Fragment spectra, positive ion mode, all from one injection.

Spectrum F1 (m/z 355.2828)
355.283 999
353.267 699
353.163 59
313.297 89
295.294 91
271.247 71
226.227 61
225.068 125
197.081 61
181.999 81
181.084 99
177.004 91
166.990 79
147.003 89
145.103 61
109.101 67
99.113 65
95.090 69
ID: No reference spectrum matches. No formula scored well. Low-mass fragments fit 109.101 C8H13+. It comes off at 6.5 min.

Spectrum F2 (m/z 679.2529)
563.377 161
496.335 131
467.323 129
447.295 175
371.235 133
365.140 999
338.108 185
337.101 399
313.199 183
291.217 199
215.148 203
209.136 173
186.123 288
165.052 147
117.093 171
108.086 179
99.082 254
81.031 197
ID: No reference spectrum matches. No formula scored well. Low-mass fragments fit 99.082 C6H11O+. It comes off at 8.7 min.

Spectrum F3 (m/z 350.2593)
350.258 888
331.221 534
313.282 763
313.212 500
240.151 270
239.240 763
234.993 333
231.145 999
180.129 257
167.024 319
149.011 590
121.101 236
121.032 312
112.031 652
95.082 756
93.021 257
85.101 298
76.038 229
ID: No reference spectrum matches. No formula scored well. Low-mass fragments fit 121.101 C9H13+, 85.101 C6H13+. It comes off at 6.7 min.

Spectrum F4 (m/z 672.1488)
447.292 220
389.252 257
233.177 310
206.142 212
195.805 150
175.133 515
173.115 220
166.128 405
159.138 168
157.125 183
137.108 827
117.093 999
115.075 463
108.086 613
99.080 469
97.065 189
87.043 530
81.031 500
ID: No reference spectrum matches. No formula scored well. Low-mass fragments fit 137.108 C8H13N2+. It comes off at 8.6 min.

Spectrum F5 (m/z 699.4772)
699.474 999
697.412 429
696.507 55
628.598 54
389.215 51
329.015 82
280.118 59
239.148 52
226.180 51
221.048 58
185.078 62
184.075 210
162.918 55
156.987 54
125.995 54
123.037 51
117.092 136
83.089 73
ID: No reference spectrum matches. No formula scored well. Low-mass fragments fit 117.092 C6H13O2+. It comes off at 7.9 min.

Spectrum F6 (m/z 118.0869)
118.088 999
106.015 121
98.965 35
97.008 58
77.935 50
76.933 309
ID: Ion formula C5H12NO2+; adduct and structure open. It comes off at 8.9 min.

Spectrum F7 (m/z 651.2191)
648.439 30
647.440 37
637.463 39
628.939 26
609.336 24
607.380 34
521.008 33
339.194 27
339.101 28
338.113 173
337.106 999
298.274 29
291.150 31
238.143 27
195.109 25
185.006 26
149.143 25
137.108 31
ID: Tentative composition C36H36NaO10+. Confidence 0.57. It comes off at 8.3 min.
Peak formulas, by exact mass: 338.113: C18H19NaO5+• | 337.106: C18H18NaO5+

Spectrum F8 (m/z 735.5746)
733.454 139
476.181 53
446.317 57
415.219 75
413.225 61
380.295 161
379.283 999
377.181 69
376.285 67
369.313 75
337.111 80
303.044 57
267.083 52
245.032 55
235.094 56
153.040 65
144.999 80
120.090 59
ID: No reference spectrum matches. Candidate ion formulas, none certain: C39H79N2O10+, score 0.10. It comes off at 6.9 min.

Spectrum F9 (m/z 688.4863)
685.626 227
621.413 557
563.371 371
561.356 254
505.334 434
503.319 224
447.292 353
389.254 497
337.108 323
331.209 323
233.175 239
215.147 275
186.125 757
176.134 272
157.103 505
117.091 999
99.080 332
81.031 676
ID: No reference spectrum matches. No formula scored well. Low-mass fragments fit 117.091 C6H13O2+. It comes off at 7.9 min.

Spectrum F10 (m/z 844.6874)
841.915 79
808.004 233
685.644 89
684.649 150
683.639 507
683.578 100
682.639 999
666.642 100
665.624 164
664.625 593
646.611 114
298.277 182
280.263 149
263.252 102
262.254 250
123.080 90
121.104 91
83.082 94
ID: Tentatively the lipid HexCer 42:1;O4 (C48H93NO10, [M+H]+). Confidence 0.65. It comes off at 8.6 min.
Peak formulas, by exact mass: 684.649: C42H86NO5+ | 683.639: C46H83O3+ | 682.639: C42H84NO5+ | 666.642: C42H84NO4+ | 665.624: C46H81O2+ | 664.625: C42H82NO4+ | 646.611: C42H80NO3+ | 298.277: C18H36NO2+ | 280.263: C18H34NO+ | 262.254: C18H32N+

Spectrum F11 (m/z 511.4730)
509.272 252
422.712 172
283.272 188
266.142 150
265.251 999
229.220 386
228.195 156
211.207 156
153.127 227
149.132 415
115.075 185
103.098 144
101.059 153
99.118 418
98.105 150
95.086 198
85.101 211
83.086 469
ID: Tentative composition C32H63O4+. This scan alone may not settle the call. It comes off at 7.9 min.

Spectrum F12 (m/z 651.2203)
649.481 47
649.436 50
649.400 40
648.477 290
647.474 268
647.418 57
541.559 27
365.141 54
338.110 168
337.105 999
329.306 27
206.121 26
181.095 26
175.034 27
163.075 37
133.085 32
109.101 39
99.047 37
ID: Tentative composition C36H36NaO10+. Confidence 0.86. It comes off at 6.5 min.
Peak formulas, by exact mass: 337.105: C18H18NaO5+

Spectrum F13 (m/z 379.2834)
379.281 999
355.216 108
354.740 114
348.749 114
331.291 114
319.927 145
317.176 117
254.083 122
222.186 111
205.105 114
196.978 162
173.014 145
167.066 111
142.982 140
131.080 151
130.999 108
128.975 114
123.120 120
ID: Ion formula C21H40NaO4+; adduct and structure open. This ion alone may not settle the call. Much of the strong signal is not assigned to this ion. It comes off at 6.9 min.

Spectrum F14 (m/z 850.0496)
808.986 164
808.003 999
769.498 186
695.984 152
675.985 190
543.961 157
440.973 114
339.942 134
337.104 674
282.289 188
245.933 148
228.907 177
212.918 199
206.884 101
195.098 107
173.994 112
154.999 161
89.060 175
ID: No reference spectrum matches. No formula scored well. Precursor loses C3H6 to 808.003. Low-mass fragments fit 89.060 C4H9O2+. Often a marker: 89.060 (polyethylene glycol unit); isomers are possible. It comes off at 7.9 min.

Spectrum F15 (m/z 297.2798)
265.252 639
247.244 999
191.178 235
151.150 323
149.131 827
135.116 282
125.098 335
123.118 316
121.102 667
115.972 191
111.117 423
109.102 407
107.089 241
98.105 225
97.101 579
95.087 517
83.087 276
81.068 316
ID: Ion formula C19H37O2+; adduct and structure open. This scan alone may not settle the call. It comes off at 6.9 min.

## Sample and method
Organism: Homo sapiens
Acquired on: maXis
Preparation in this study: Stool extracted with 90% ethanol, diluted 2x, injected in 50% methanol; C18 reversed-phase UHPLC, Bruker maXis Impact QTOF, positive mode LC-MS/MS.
This injection: material: stool; extract: 90% ethanol; cesarean delivery: No; clinical group: rotavirus vaccine non-responder; treatment: antibiotic use: <1 month
Study: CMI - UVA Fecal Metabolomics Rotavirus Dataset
Keywords: CMI, GNPS, Fecal, Metabolomics
